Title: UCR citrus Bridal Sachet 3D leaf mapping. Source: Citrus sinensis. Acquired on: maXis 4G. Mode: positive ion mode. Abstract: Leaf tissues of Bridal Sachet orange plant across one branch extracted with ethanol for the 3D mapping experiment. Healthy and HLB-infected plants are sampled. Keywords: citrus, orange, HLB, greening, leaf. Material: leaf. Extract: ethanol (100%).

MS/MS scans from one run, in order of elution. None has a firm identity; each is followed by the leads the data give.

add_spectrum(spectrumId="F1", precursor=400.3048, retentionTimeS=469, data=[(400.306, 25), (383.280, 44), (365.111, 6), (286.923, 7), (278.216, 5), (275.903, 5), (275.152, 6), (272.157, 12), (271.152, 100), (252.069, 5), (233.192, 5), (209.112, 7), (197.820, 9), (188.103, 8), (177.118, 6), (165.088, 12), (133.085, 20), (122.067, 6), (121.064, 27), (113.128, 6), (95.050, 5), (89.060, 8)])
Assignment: Composition C22H42NO5+; not identified further. This scan alone may not settle the call. (p = 0.96).
Peaks: 400.306 = C22H42NO5+ precursor; 383.280 = C22H39O5+ (NH3 lost); 271.152 = C14H23O5+; 121.064 = C8H9O+

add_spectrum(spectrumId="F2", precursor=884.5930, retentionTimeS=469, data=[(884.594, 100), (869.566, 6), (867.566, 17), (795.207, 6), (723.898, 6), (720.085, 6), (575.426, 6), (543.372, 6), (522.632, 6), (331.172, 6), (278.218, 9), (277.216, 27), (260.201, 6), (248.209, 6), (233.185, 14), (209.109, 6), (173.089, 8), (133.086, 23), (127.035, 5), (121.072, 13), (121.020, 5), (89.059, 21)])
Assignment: Mass differences fit NH3 to 867.566. Low-mass fragments fit 89.059 C4H9O2+. Commonly read as 89.059 (polyethylene glycol unit), though other structures fit.

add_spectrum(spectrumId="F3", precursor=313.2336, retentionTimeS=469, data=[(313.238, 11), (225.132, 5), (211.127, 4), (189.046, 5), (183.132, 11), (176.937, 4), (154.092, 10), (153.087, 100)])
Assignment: [M+Na]+ of C16H34O4; best candidate, uncertain: Luperox 101, CC(C)(C)OOC(C)(C)CCC(C)(C)OOC(C)(C)C. This ion alone may not settle the call. (p = 0.61).
Peaks: 153.087 = C7H14NaO2+

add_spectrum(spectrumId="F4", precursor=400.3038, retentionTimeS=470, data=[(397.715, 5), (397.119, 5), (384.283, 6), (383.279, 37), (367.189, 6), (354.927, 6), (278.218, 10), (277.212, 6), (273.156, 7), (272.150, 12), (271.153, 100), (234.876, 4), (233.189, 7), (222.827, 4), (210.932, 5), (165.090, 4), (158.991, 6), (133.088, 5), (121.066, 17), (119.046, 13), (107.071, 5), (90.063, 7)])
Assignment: Composition C22H42NO5+; not identified further. This scan alone may not settle the call. (p = 0.93).
Peaks: 383.279 = C22H39O5+ (NH3 lost); 272.150 = C13H22NO5+; 271.153 = C14H23O5+; 165.090 = C10H13O2+; 107.071 = C4H11O3+

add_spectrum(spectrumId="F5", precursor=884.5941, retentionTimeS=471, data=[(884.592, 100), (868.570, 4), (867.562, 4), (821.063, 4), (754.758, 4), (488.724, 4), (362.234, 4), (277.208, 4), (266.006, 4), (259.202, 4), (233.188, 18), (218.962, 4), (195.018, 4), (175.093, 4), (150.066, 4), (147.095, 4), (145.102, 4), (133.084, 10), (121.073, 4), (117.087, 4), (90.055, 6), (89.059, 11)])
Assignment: Mass differences fit NH3 to 867.562. Low-mass fragments fit 90.055 C3H8NO2+, 89.059 C4H9O2+. Commonly read as 89.059 (polyethylene glycol unit), though other structures fit.

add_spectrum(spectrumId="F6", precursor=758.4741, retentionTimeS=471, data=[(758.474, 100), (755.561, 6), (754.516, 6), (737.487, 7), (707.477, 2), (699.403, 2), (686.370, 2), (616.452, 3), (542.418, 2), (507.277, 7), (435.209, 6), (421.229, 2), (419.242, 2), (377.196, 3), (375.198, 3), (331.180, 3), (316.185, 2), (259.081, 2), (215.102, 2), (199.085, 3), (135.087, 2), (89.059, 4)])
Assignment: Mass differences fit C3H9N to 699.403. Low-mass fragments fit 89.059 C4H9O2+. Commonly read as 89.059 (polyethylene glycol unit), though other structures fit.

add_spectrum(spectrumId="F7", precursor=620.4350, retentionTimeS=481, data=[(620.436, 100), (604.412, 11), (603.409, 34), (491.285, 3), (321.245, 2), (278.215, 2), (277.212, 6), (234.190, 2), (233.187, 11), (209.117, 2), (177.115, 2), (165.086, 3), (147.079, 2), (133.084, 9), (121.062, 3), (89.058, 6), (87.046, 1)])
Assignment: [M+NH4]+ of C32H58O10; best candidate, uncertain: Igepal CA, CC(C)(C)CC(C)(C)c1ccc(OCCOCCOCCOCCOCCOCCOCCOCCOCCO)cc1. Likely class: Benzene and substituted derivatives. (p = 0.58).
Peaks: 620.436 = C32H62NO10+ precursor; 603.409 = C32H59O10+ (NH3 lost); 491.285 = C24H43O10+; 209.117 = C12H17O3+; 147.079 = C10H11O+; 133.084 = C6H13O3+
Possible structures for C32H58O10 [M+NH4]+ (probability): Igepal CA, CC(C)(C)CC(C)(C)c1ccc(OCCOCCOCCOCCOCCOCCOCCOCCOCCO)cc1: 0.58; CCCCCCCCc1ccc(OCCOCCOCCOCCOCCOCCOCCOCCOCCO)cc1: 0.13; not listed: 0.29

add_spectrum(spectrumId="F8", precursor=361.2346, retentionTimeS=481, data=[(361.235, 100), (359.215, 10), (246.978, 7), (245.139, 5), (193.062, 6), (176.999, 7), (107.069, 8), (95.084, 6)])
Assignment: Tentative composition C20H34NaO4+. This scan alone may not settle the call.
